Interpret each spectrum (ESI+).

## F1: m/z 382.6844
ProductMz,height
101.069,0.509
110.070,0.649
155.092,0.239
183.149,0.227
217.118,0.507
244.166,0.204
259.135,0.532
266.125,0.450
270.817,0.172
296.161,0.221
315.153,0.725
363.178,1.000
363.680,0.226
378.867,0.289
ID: By mass alone: 101.069 C4H9N2O+. It comes off at 3.7 min.

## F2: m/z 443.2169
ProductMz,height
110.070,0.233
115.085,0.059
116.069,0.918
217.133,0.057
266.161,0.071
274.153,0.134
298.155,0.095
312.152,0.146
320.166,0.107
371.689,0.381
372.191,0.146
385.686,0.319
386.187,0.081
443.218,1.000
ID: By mass alone: 116.069 C5H10NO2+, 115.085 C5H11N2O+. It comes off at 4.3 min.

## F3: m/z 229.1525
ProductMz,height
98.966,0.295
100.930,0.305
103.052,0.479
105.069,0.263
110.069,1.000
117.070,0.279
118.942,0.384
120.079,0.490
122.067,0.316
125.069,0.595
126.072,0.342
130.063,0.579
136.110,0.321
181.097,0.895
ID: No confident match or formula. It comes off at 4.5 min.

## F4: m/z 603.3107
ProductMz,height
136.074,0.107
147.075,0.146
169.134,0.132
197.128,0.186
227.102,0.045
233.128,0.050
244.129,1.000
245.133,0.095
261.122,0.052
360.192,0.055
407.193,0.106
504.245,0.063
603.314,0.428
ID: Likely CC(C)C(N)C(=O)N1CCCC1C(=O)NC(Cc1ccc(O)cc1)C(=O)N1CCCC1C(=O)NC(CCC(N)=O)C(=O)O or a close isomer (C29H42N6O8, [M+H]+). (p = 0.78). It comes off at 3.6 min.
Structure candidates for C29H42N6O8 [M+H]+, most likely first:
- CC(C)C(N)C(=O)N1CCCC1C(=O)NC(Cc1ccc(O)cc1)C(=O)N1CCCC1C(=O)NC(CCC(N)=O)C(=O)O 0.78
- not listed 0.22
Fragment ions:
- m/z 603.314 precursor
- m/z 504.245 C24H34N5O7+
- m/z 197.128 C10H17N2O2+
- m/z 169.134 C9H17N2O+
- m/z 147.075 C5H11N2O3+
- m/z 136.074 C8H10NO+

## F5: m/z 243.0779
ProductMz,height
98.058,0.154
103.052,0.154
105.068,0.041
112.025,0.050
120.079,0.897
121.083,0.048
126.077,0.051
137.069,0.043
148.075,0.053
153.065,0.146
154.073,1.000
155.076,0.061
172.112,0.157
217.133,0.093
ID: Formula candidates: C10H15N2O3S+, score 0.55. If right, neutral C10H14N2O3S, [M+H]+. If C10H15N2O3S+: fragment formulas: 153.065 C7H9N2O2+, 148.075 C9H10NO+, 137.069 C7H9N2O+, 120.079 C8H10N+, 105.068 C8H9+, 103.052 C8H7+, 98.058 C5H8NO+. It comes off at 4.4 min.

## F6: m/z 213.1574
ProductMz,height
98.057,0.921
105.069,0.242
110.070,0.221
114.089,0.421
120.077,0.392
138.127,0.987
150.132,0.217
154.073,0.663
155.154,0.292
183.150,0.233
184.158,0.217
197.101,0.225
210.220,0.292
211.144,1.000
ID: Tentative composition C11H21N2O2+. This scan alone may not settle the call. It comes off at 4.5 min.

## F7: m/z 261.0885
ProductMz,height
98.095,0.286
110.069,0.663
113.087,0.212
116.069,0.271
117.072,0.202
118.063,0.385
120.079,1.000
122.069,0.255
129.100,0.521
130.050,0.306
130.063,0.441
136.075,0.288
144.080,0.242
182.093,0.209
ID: By mass alone: 116.069 C5H10NO2+, 98.095 C6H12N+. It comes off at 4.4 min.

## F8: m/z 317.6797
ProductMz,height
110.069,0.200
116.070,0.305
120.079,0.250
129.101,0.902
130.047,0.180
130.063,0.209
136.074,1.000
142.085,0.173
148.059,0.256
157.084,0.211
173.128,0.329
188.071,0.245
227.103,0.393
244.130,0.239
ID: By mass alone: 116.070 C5H10NO2+. It comes off at 3.3 min.

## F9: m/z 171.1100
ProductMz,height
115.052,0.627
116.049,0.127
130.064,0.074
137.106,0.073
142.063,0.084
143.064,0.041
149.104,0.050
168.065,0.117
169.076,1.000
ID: Tentative composition C8H15N2O2+. Much of the strong signal is not assigned to this ion. It comes off at 3.9 min.

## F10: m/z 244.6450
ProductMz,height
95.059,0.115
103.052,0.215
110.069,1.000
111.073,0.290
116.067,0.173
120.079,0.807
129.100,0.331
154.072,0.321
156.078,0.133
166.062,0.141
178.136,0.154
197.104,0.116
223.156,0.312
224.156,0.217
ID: No annotation. It comes off at 4.3 min.

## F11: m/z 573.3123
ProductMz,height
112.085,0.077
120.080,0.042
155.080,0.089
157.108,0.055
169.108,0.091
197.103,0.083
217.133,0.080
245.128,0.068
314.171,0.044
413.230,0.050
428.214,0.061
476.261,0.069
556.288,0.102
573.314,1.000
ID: Tentatively NC(N)=NCCCC(N)C(=O)NCC(=O)N1CCCC1C(=O)NC(Cc1ccccc1)C(=O)N1CCCC1C(=O)O or a related isomer (C27H40N8O6, [M+H]+). Likely class: Polypeptides. (p = 0.51). It comes off at 4.0 min.
Structure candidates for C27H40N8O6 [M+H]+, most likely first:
- NC(N)=NCCCC(N)C(=O)NCC(=O)N1CCCC1C(=O)NC(Cc1ccccc1)C(=O)N1CCCC1C(=O)O 0.10
- not listed 0.90
Fragment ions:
- m/z 573.314 precursor
- m/z 556.288 C27H38N7O6+
- m/z 476.261 C22H34N7O5+
- m/z 217.133 C13H17N2O+
- m/z 157.108 C6H13N4O+
- m/z 155.080 C7H11N2O2+
- m/z 120.080 C8H10N+
- m/z 112.085 C5H10N3+

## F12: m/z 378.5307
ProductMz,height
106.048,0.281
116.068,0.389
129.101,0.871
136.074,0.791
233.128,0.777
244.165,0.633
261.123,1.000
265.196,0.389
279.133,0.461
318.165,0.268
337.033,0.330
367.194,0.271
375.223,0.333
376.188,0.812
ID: By mass alone: 116.068 C5H10NO2+, 106.048 C3H8NO3+. It comes off at 3.3 min.

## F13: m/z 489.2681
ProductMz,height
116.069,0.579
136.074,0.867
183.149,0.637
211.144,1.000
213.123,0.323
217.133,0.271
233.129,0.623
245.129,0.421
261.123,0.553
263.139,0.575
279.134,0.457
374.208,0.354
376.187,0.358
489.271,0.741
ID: Tentatively CC(C)CC(N)C(=O)N1CCCC1C(=O)NC(Cc1ccc(O)cc1)C(=O)N1CCCC1C(=O)O or a related isomer (C25H36N4O6, [M+H]+). Likely class: Polypeptides. (p = 0.52). It comes off at 4.5 min.
Structure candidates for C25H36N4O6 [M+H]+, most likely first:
- CC(C)CC(N)C(=O)N1CCCC1C(=O)NC(Cc1ccc(O)cc1)C(=O)N1CCCC1C(=O)O 0.34
- CCC(C)C(N)C(=O)N1CCCC1C(=O)NC(Cc1ccc(O)cc1)C(=O)N1CCCC1C(=O)O (in silico) 0.06
- not listed 0.60
Fragment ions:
- m/z 489.271 precursor
- m/z 233.129 C18H17+
- m/z 217.133 C13H17N2O+
- m/z 213.123 C10H17N2O3+
- m/z 183.149 C10H19N2O+
- m/z 136.074 C8H10NO+
- m/z 116.069 C5H10NO2+

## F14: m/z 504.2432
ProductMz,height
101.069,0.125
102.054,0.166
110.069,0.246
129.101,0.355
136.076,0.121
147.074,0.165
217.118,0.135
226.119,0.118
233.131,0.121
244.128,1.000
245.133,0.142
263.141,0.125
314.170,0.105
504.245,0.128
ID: Likely formula C24H33N5O7 ([M+H]+, ion C24H34N5O7+). Likely class: Polypeptides. This scan alone may not settle the call. (p = 0.89). It comes off at 3.8 min.
Structure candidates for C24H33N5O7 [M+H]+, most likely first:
- NC(=O)CCC(NC(=O)C1CCCN1C(=O)C(Cc1ccc(O)cc1)NC(=O)C1CCCN1)C(=O)O (in silico) 0.17
- not listed 0.83
Fragment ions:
- m/z 504.245 precursor
- m/z 263.141 C19H19O+
- m/z 233.131 C18H17+
- m/z 147.074 C5H11N2O3+
- m/z 129.101 C6H13N2O+
- m/z 110.069 C5H8N3+
- m/z 102.054 C4H8NO2+

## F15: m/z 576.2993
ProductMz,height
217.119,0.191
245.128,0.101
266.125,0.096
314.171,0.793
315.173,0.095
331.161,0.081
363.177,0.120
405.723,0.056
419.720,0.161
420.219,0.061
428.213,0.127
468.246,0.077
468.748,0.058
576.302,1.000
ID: Tentative composition C28H42N5O8+. This scan alone may not settle the call. (p = 0.71). It comes off at 3.4 min.
Fragment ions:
- m/z 576.302 precursor
- m/z 420.219 C20H30N5O5+
- m/z 363.177 C20H27O6+

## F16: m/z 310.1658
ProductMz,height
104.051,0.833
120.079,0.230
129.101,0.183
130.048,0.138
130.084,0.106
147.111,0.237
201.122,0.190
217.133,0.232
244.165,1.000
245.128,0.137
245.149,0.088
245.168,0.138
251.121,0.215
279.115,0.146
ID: No confident match or formula. It comes off at 4.2 min.

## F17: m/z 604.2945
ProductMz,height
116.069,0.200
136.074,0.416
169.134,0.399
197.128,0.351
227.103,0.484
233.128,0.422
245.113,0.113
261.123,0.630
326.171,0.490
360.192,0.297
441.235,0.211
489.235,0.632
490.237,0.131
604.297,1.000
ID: Likely beta-casochemotide-1, CC(C)C(NC(=O)C1CCCN1C(=O)C(N)Cc1ccc(O)cc1)C(=O)NC(CCC(=O)O)C(=O)N1CCCC1C(=O)O or a close isomer (C29H41N5O9, [M+H]+). (p = 0.74). It comes off at 4.0 min.
Structure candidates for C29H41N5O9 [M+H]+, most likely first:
- beta-casochemotide-1, CC(C)C(NC(=O)C1CCCN1C(=O)C(N)Cc1ccc(O)cc1)C(=O)NC(CCC(=O)O)C(=O)N1CCCC1C(=O)O 0.74
- not listed 0.26
Fragment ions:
- m/z 604.297 precursor
- m/z 489.235 C24H33N4O7+
- m/z 169.134 C9H17N2O+
- m/z 136.074 C8H10NO+
- m/z 116.069 C5H10NO2+

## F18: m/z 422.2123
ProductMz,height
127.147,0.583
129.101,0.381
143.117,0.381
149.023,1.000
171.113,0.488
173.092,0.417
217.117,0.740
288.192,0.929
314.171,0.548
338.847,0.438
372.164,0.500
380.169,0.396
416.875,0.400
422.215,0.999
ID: By mass alone: 127.147 C9H19+. It comes off at 3.6 min.

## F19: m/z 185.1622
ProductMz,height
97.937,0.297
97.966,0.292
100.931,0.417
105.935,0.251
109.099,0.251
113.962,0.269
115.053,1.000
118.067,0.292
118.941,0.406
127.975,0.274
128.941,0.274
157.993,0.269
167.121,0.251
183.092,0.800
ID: Tentative composition C10H21N2O+. This scan alone may not settle the call. Much of the strong signal is not assigned to this ion. It comes off at 4.5 min.

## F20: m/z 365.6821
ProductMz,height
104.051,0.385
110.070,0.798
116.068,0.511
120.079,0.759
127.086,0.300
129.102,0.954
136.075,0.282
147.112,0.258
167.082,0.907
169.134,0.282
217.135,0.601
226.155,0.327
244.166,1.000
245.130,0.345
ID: By mass alone: 116.068 C5H10NO2+. It comes off at 4.3 min.

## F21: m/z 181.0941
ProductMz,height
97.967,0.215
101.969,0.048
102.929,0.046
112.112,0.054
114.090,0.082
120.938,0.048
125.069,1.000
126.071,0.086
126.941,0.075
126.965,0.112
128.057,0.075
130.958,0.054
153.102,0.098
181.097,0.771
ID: Tentative composition C9H13N2O2+. This scan alone may not settle the call. (p = 0.81). It comes off at 3.2 min.
Fragment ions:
- m/z 181.097 precursor
- m/z 153.102 C8H13N2O+
- m/z 125.069 C6H9N2O+
- m/z 114.090 C6H12NO+

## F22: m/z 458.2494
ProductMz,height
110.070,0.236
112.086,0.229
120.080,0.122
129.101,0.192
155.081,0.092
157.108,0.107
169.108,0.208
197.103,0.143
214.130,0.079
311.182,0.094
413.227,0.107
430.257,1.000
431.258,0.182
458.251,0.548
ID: Mass differences fit CH3NO to 413.227. It comes off at 4.1 min.

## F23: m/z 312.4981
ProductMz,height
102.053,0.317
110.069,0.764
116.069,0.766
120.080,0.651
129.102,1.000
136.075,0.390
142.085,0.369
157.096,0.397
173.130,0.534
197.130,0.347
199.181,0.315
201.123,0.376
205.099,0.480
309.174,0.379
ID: By mass alone: 102.053 C4H8NO2+. It comes off at 3.5 min.

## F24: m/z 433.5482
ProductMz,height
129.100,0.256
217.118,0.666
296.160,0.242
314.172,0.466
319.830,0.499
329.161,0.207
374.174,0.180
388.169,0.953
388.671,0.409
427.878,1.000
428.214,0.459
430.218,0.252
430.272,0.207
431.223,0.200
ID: Unassigned. It comes off at 3.5 min.

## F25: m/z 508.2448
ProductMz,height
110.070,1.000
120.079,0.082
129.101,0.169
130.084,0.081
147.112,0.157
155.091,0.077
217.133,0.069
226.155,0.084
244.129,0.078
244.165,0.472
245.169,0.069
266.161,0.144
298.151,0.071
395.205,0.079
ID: Likely formula C22H33N7O7 ([M+H]+, ion C22H34N7O7+). This scan alone may not settle the call. (p = 0.84). It comes off at 3.5 min.
Structure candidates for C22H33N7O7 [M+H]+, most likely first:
- CCC(C)C(NC(=O)CNC(=O)C1CCC(=O)N1)C(=O)NC(Cc1cnc[nH]1)C(=O)NC(C)C(=O)O (in silico) 0.17
- not listed 0.83
Fragment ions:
- m/z 217.133 C13H17N2O+
- m/z 155.091 C6H11N4O+
- m/z 147.112 C6H15N2O2+
- m/z 130.084 C6H12NO2+
- m/z 129.101 C6H13N2O+
- m/z 120.079 C8H10N+
- m/z 110.070 C5H8N3+

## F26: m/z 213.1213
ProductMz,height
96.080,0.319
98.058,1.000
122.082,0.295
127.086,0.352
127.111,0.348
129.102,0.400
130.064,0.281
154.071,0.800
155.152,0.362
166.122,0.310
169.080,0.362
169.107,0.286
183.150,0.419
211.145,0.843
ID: Not annotated. It comes off at 3.3 min.

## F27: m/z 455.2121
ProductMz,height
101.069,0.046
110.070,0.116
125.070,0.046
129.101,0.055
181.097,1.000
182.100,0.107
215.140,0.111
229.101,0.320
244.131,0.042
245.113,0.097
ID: The ion is C20H31N4O8+. This scan alone may not settle the call. (p = 0.90). It comes off at 3.5 min.
Fragment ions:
- m/z 244.131 C15H18NO2+
- m/z 215.140 C15H19O+
- m/z 181.097 C9H13N2O2+
- m/z 129.101 C6H13N2O+
- m/z 125.070 C6H9N2O+
- m/z 110.070 C5H8N3+
- m/z 101.069 C4H9N2O+

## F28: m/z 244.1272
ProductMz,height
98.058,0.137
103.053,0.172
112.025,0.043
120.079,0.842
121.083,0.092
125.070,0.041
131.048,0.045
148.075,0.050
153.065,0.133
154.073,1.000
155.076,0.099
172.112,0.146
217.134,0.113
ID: Tentative composition C10H18N3O4+. May be an in-source fragment. (p = 0.88). It comes off at 4.4 min.
Fragment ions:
- m/z 153.065 C7H9N2O2+
- m/z 148.075 C9H10NO+
- m/z 131.048 C9H7O+
- m/z 125.070 C6H9N2O+
- m/z 120.079 C8H10N+
- m/z 103.053 C8H7+
- m/z 98.058 C5H8NO+

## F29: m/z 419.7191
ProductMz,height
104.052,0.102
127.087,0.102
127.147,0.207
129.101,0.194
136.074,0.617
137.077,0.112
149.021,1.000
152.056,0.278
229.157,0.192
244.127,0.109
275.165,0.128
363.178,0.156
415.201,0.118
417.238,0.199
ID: By mass alone: 127.147 C9H19+. It comes off at 3.4 min.

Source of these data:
The study covers: Xenorhabdus, Photorhabdus
MS platform: impact
Study design: UPLC-HRMS screen of 30 entomopathogenic bacterial strains of the genera Xenorhabdus and Photorhabdus. Culture extracts of each strain were measured alongside blanks and medium controls to compare their metabolite profiles.
Preparation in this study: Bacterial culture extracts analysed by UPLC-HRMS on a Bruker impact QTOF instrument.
Data set: Xenorhabdus Photorhabdus GoetheUni
